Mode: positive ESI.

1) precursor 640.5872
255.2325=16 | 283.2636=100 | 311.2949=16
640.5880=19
Best ion formula, uncertain: C39H78NO5+. RT 21.0 min.
Peaks:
- m/z 255.2325 C16H31O2+
- m/z 283.2636 C18H35O2+
- m/z 311.2949 C20H39O2+
- m/z 640.5880 C39H78NO5+ precursor

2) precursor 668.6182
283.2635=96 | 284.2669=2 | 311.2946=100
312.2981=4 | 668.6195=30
Best ion formula, uncertain: C41H82NO5+. RT 22.9 min.
Peaks:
- m/z 283.2635 C18H35O2+
- m/z 311.2946 C20H39O2+
- m/z 668.6195 C41H82NO5+ precursor

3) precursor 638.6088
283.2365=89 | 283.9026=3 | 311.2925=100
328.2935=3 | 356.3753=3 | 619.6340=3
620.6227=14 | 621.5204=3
Best ion formula, uncertain: C40H80NO4+. A better scan would help confirm this. RT 24.0 min.

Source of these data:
Mass spectrometer: LTQ Velos ETD
Method: LC-MS/MS lipidomics positive mode
Run type: blank
Study: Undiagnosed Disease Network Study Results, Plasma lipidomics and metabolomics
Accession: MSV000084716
